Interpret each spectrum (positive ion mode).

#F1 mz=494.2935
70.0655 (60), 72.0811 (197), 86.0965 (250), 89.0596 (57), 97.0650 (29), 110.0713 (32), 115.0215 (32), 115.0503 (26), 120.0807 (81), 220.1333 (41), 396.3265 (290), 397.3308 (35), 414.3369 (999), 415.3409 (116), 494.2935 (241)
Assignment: Best ion formula, uncertain: C27H44NO5S+. RT = 165 s.
Peaks: 70.0655: C4H8N+; 72.0811: C4H10N+; 86.0965: C5H12N+; 120.0807: C8H10N+; 220.1333: C13H18NO2+; 396.3265: C27H42NO+ (loss of H2O4S); 414.3369: C27H44NO2+ (loss of SO3); 494.2935: C27H44NO5S+ precursor

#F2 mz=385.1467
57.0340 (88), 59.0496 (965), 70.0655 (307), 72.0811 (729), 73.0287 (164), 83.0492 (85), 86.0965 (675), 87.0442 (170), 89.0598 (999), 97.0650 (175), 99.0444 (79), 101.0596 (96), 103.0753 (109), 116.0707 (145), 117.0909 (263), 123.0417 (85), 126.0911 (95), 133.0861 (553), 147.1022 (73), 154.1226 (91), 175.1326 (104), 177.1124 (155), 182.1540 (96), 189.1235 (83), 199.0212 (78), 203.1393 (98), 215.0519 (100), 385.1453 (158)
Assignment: Low-mass fragments fit 147.1022 C7H15O3+, 133.0861 C6H13O3+, 116.0707 C5H10NO2+, 99.0444 C5H7O2+, 97.0650 C6H9O+, 89.0598 C4H9O2+, 87.0442 C4H7O2+, 86.0965 C5H12N+, 83.0492 C5H7O+, 73.0287 C3H5O2+, 72.0811 C4H10N+, 70.0655 C4H8N+, 59.0496 C3H7O+, 57.0340 C3H5O+. Possible markers: 133.0861 (polyethylene glycol unit), 89.0598 (polyethylene glycol unit), 86.0965 (leucine or isoleucine immonium). RT = 162 s

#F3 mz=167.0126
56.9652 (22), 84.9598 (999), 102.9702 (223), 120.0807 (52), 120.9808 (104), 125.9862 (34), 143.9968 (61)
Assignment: Likely inorganic or metal-containing ion. RT = 167 s

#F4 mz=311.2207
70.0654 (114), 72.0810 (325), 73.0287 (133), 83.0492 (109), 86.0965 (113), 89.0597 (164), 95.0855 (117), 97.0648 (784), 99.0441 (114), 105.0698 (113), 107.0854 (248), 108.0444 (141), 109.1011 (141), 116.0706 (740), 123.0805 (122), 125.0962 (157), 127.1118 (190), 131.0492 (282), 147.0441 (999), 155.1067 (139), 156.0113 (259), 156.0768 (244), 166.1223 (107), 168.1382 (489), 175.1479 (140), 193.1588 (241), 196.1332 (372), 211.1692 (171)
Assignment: Low-mass fragments fit 155.1067 C9H15O2+, 127.1118 C8H15O+, 125.0962 C8H13O+, 123.0805 C8H11O+, 109.1011 C8H13+, 108.0444 C6H6NO+, 107.0854 C8H11+, 105.0698 C8H9+, 99.0441 C5H7O2+, 97.0648 C6H9O+, 95.0855 C7H11+, 89.0597 C4H9O2+, 86.0965 C5H12N+, 83.0492 C5H7O+, 73.0287 C3H5O2+, 72.0810 C4H10N+, 70.0654 C4H8N+. Possible markers: 89.0597 (polyethylene glycol unit). RT = 168 s

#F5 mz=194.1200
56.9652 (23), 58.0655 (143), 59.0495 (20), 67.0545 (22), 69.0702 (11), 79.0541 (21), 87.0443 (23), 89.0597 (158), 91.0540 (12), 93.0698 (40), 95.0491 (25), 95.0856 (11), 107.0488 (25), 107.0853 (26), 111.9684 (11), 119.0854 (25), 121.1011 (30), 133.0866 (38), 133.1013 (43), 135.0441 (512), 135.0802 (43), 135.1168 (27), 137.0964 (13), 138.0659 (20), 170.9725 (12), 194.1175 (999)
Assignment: Likely formula C11H15NO2 ([M+H]+, ion C11H16NO2+). RT = 168 s.
Peaks: 58.0655: C3H8N+ (loss of C8H8O2); 67.0545: C5H7+ (loss of C6H9NO2); 79.0541: C6H7+ (loss of C5H9NO2); 87.0443: C4H7O2+ (loss of C7H9N); 93.0698: C7H9+ (loss of C4H7NO2); 95.0491: C6H7O+ (loss of C5H9NO); 107.0488: C7H7O+ (loss of C4H9NO); 107.0853: C8H11+ (loss of C3H5NO2); 119.0854: C9H11+ (loss of C2H5NO2); 121.1011: C9H13+ (loss of C2H3NO2); 133.1013: C10H13+ (loss of CH3NO2); 135.0441: C8H7O2+ (loss of C3H9N); 135.0802: C9H11O+ (loss of C2H5NO); 135.1168: C10H15+ (loss of CHNO2); 194.1175: C11H16NO2+ precursor
Ranked candidates for C11H15NO2 [M+H]+: Butyl 4-aminobenzoate, CCCCOC(=O)c1ccc(N)cc1: 0.20; pentyl pyridine-4-carboxylate, CCCCCOC(=O)c1ccncc1: 0.04; not listed: 0.76

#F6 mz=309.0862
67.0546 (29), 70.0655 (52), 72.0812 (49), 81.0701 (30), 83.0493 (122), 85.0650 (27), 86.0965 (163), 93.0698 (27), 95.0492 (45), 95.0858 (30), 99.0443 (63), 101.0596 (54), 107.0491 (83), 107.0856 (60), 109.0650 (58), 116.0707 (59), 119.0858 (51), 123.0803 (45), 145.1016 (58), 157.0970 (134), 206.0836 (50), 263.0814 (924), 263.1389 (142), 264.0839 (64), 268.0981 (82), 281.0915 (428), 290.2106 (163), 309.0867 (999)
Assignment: [M+H]+ of C17H12N2O4; best candidate, uncertain: Flazin, O=C(O)c1cc2c([nH]c3ccccc32)c(-c2ccc(CO)o2)n1. A better scan would help confirm this. RT = 164 s.
Peaks: 83.0493: C5H7O+; 95.0492: C6H7O+; 99.0443: C5H7O2+; 107.0491: C7H7O+; 263.0814: C16H11N2O2+ (loss of CH2O2); 281.0915: C16H13N2O3+ (loss of CO); 309.0867: C17H13N2O4+ precursor
Ranked candidates for C17H12N2O4 [M+H]+: Flazin, O=C(O)c1cc2c([nH]c3ccccc32)c(-c2ccc(CO)o2)n1: 0.67; not listed: 0.33

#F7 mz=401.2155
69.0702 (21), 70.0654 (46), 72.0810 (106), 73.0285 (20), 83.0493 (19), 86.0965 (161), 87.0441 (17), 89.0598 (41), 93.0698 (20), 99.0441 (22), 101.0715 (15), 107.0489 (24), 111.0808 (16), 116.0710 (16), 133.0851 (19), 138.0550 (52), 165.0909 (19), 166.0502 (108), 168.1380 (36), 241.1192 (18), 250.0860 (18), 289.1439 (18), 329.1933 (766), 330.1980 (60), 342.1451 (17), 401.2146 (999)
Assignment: Low-mass fragments fit 138.0550 C7H8NO2+, 89.0598 C4H9O2+, 86.0965 C5H12N+, 72.0810 C4H10N+, 70.0654 C4H8N+. Possible markers: 86.0965 (leucine or isoleucine immonium). RT = 171 s

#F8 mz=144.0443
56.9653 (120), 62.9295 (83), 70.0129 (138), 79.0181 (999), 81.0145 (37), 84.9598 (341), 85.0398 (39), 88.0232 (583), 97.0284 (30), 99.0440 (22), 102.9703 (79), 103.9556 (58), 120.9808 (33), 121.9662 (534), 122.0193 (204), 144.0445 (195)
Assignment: Best ion formula, uncertain: C9H6NO+. A better scan would help confirm this. Some main peaks are unassigned, so the spectrum may be mixed. RT = 166 s

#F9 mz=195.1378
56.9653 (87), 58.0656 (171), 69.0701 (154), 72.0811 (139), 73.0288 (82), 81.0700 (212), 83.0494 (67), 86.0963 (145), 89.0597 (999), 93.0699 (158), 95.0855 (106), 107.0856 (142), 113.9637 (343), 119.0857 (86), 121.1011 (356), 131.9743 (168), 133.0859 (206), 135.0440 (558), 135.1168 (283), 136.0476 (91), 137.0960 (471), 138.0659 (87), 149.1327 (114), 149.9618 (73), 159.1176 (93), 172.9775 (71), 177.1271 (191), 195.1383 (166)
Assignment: Mass differences fit H2O to 177.1271, CH2O2 to 149.1327, C2H4O2 to 135.1168. Low-mass fragments fit 149.1327 C11H17+, 138.0659 C6H8N3O+, 135.1168 C10H15+, 121.1011 C9H13+, 119.0857 C9H11+, 107.0856 C8H11+, 95.0855 C7H11+, 93.0699 C7H9+, 89.0597 C4H9O2+, 86.0963 C5H12N+, 83.0494 C5H7O+, 81.0700 C6H9+, 73.0288 C3H5O2+, 72.0811 C4H10N+, 69.0701 C5H9+, 58.0656 C3H8N+. Possible markers: 89.0597 (polyethylene glycol unit). RT = 171 s

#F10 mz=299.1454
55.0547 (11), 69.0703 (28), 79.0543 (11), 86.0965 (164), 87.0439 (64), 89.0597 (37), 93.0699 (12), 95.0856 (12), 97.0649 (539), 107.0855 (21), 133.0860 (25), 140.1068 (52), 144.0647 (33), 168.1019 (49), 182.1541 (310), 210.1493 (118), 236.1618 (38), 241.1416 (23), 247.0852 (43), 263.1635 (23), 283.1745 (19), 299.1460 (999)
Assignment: Low-mass fragments fit 97.0649 C6H9O+, 89.0597 C4H9O2+, 87.0439 C4H7O2+, 86.0965 C5H12N+, 69.0703 C5H9+. Possible markers: 86.0965 (leucine or isoleucine immonium). RT = 171 s

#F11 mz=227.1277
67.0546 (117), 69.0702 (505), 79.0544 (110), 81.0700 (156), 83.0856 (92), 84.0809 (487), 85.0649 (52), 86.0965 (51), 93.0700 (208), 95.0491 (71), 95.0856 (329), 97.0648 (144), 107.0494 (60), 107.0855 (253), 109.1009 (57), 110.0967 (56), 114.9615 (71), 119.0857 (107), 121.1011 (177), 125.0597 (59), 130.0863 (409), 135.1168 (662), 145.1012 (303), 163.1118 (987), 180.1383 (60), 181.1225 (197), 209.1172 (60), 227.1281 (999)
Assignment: Mass differences fit CH2O2 to 181.1225, CH2O2 + H2O to 163.1118, C5H8O4 to 95.0856, C6H10O4 to 81.0700. Low-mass fragments fit 163.1118 C11H15O+, 135.1168 C10H15+, 121.1011 C9H13+, 119.0857 C9H11+, 110.0967 C7H12N+, 109.1009 C8H13+, 107.0855 C8H11+, 107.0494 C7H7O+, 95.0856 C7H11+, 95.0491 C6H7O+, 93.0700 C7H9+, 86.0965 C5H12N+, 85.0649 C5H9O+, 84.0809 C5H10N+, 83.0856 C6H11+, 81.0700 C6H9+, 79.0544 C6H7+, 69.0702 C5H9+, 67.0546 C5H7+. Possible markers: 84.0809 (lysine or pipecolate immonium). RT = 167 s

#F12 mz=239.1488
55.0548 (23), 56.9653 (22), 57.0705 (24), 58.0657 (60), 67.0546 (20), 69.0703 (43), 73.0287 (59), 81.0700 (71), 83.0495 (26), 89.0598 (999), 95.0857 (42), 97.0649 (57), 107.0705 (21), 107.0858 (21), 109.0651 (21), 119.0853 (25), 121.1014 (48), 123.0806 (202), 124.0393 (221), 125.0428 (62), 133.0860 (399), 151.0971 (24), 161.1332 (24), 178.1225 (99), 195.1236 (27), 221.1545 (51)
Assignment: Likely pentaethylene glycol, OCCOCCOCCOCCOCCO or a close isomer (C10H22O6, [M+H]+). RT = 164 s.
Peaks: 69.0703: C5H9+ (loss of C5H14O6); 73.0287: C3H5O2+ (loss of C7H18O4); 81.0700: C6H9+ (loss of C4H14O6); 89.0598: C4H9O2+ (loss of C6H14O4); 95.0857: C7H11+ (loss of C3H12O6); 97.0649: C6H9O+ (loss of C4H14O5); 121.1014: C9H13+ (loss of CH10O6); 123.0806: C8H11O+ (loss of C2H12O5); 133.0860: C6H13O3+ (loss of C4H10O3)
Ranked candidates for C10H22O6 [M+H]+: pentaethylene glycol, OCCOCCOCCOCCOCCO: 0.28; not listed: 0.72

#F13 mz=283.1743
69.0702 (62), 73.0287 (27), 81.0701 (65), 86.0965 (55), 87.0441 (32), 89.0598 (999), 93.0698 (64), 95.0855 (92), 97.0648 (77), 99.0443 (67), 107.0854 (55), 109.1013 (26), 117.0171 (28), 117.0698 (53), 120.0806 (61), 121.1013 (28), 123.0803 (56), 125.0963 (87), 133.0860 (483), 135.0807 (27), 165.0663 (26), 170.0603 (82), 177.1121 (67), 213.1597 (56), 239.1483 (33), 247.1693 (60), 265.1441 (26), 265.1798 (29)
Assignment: [M+H]+ of C12H26O7, probably Hexaethylene glycol, OCCOCCOCCOCCOCCOCCO. RT = 169 s.
Peaks: 69.0702: C5H9+; 81.0701: C6H9+; 89.0598: C4H9O2+ (*CCOCCO); 93.0698: C7H9+ (loss of C5H18O7); 95.0855: C7H11+ (loss of C5H16O7); 97.0648: C6H9O+ (loss of C6H18O6); 99.0443: C5H7O2+ (loss of C7H20O5); 107.0854: C8H11+ (loss of C4H16O7); 117.0698: C9H9+ (loss of C3H18O7); 123.0803: C8H11O+ (loss of C4H16O6); 125.0963: C8H13O+ (loss of C4H14O6); 133.0860: C6H13O3+ (*CCOCCOCCO); 177.1121: C8H17O4+ (*CCOCCOCCOCCO)
Ranked candidates for C12H26O7 [M+H]+: Hexaethylene glycol, OCCOCCOCCOCCOCCOCCO: 0.79; not listed: 0.21

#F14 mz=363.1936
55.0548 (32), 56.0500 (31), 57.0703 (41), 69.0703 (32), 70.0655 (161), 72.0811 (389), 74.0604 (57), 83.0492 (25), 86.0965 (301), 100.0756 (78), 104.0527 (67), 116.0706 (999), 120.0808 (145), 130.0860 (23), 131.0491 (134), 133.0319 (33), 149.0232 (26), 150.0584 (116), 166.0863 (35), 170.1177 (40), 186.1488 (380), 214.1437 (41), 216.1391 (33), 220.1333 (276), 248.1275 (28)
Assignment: Low-mass fragments fit 120.0808 C8H10N+, 116.0706 C5H10NO2+, 86.0965 C5H12N+, 74.0604 C3H8NO+, 72.0811 C4H10N+, 70.0655 C4H8N+. Possible markers: 86.0965 (leucine or isoleucine immonium), 70.0655 (proline immonium). Tentative formulas, best first: C16H31N2O5S+ (score 0.15, explains 100%). RT = 164 s

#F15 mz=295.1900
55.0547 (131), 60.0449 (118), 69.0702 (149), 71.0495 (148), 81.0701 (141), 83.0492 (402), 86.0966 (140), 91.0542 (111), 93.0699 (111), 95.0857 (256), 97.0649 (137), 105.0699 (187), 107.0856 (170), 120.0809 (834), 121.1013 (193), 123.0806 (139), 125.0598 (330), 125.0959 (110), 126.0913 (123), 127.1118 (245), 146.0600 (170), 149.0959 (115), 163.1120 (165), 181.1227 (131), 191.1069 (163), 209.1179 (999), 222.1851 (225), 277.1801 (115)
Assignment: Mass differences fit H2O to 277.1801. Low-mass fragments fit 163.1120 C11H15O+, 127.1118 C8H15O+, 125.0598 C7H9O2+, 123.0806 C8H11O+, 121.1013 C9H13+, 120.0809 C8H10N+, 107.0856 C8H11+, 105.0699 C8H9+, 97.0649 C6H9O+, 95.0857 C7H11+, 93.0699 C7H9+, 91.0542 C7H7+, 86.0966 C5H12N+, 83.0492 C5H7O+, 81.0701 C6H9+, 71.0495 C4H7O+, 69.0702 C5H9+, 60.0449 C2H6NO+, 55.0547 C4H7+. Possible markers: 120.0809 (phenylalanine immonium). RT = 169 s

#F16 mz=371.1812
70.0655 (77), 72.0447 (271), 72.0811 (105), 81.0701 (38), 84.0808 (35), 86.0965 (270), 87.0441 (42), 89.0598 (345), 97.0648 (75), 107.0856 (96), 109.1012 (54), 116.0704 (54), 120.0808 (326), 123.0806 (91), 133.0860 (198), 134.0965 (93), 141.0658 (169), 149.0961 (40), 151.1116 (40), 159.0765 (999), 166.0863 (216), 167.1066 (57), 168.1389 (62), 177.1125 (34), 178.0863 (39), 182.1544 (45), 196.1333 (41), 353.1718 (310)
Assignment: Mass differences fit H2O to 353.1718. Tentative formulas, best first: C17H27N2O7+ (score 0.81, explains 100%). If right, neutral C17H26N2O7, [M+H]+. Assuming C17H27N2O7+: fragment formulas: 353.1718 C17H25N2O6+, 196.1333 C11H18NO2+, 182.1544 C11H20NO+, 168.1389 C10H18NO+, 167.1066 C10H15O2+, 166.0863 C9H12NO2+, 159.0765 C6H11N2O3+, 149.0961 C10H13O+, 141.0658 C6H9N2O2+, 134.0965 C9H12N+, 133.0860 C6H13O3+, 123.0806 C8H11O+, 120.0808 C8H10N+, 116.0704 C5H10NO2+, 109.1012 C8H13+, 107.0856 C8H11+, 97.0648 C6H9O+, 89.0598 C4H9O2+, 87.0441 C4H7O2+, 86.0965 C5H12N+, 72.0811 C4H10N+, 72.0447 C3H6NO+, 70.0655 C4H8N+. RT = 164 s

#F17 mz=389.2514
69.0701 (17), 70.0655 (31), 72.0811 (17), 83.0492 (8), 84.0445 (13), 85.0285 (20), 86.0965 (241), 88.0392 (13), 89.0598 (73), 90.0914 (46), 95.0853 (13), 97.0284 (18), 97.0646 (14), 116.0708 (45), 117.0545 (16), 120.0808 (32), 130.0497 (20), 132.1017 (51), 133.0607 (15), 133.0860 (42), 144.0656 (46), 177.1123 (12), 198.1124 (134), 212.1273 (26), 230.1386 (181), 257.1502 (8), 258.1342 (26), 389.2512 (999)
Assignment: Low-mass fragments fit 144.0656 C6H10NO3+, 133.0860 C6H13O3+, 130.0497 C5H8NO3+, 120.0808 C8H10N+, 117.0545 C5H9O3+, 116.0708 C5H10NO2+, 97.0284 C5H5O2+, 95.0853 C7H11+, 90.0914 C4H12NO+, 89.0598 C4H9O2+, 88.0392 C3H6NO2+, 86.0965 C5H12N+, 85.0285 C4H5O2+, 84.0445 C4H6NO+, 72.0811 C4H10N+, 70.0655 C4H8N+, 69.0701 C5H9+. Possible markers: 133.0860 (polyethylene glycol unit), 89.0598 (polyethylene glycol unit), 86.0965 (leucine or isoleucine immonium). RT = 165 s

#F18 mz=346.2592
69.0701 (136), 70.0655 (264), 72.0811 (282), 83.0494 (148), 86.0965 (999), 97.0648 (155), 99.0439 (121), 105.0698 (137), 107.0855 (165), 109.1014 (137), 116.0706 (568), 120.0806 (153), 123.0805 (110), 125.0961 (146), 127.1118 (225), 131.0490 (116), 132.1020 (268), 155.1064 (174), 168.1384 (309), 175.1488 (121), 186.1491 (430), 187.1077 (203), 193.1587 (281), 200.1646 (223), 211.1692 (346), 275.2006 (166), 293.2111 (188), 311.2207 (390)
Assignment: Best ion formula, uncertain: C18H36NO5+. A better scan would help confirm this. RT = 171 s.
Peaks: 69.0701: C5H9+; 83.0494: C5H7O+; 97.0648: C6H9O+; 99.0439: C5H7O2+; 105.0698: C8H9+; 107.0855: C8H11+; 109.1014: C8H13+; 123.0805: C8H11O+; 125.0961: C8H13O+; 127.1118: C8H15O+; 131.0490: C9H7O+; 155.1064: C9H15O2+ (loss of C9H21NO3); 168.1384: C10H18NO+ (loss of C8H18O4); 175.1488: C13H19+ (loss of C5H17NO5); 186.1491: C10H20NO2+ (loss of C8H16O3); 200.1646: C11H22NO2+ (loss of C7H14O3); 211.1692: C13H23O2+ (loss of C5H13NO3); 275.2006: C18H27O2+ (loss of H9NO3); 293.2111: C18H29O3+ (loss of 2 H2O + NH3); 311.2207: C18H31O4+ (loss of H2O + NH3)

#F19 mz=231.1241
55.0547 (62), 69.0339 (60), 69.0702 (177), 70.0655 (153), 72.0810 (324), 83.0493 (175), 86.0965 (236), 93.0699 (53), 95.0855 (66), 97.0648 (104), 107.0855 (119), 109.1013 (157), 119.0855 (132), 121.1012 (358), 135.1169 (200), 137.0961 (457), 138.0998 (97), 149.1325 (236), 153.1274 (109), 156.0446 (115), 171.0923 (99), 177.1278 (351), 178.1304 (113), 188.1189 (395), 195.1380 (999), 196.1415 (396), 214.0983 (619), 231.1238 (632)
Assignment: Mass differences fit NH3 to 214.0983, HNCO to 188.1189. Low-mass fragments fit 153.1274 C10H17O+, 149.1325 C11H17+, 137.0961 C9H13O+, 135.1169 C10H15+, 121.1012 C9H13+, 109.1013 C8H13+, 107.0855 C8H11+, 97.0648 C6H9O+, 95.0855 C7H11+, 93.0699 C7H9+, 86.0965 C5H12N+, 83.0493 C5H7O+, 72.0810 C4H10N+, 70.0655 C4H8N+, 69.0702 C5H9+, 69.0339 C4H5O+, 55.0547 C4H7+. Possible markers: 86.0965 (leucine or isoleucine immonium), 70.0655 (proline immonium). RT = 171 s

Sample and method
Source given for the study: environmental samples
Acquired on: Q Exactive
Preparation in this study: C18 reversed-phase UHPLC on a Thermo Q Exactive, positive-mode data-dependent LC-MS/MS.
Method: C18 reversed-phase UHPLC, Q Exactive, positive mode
Title: EMP 500 Metabolomics
Tags: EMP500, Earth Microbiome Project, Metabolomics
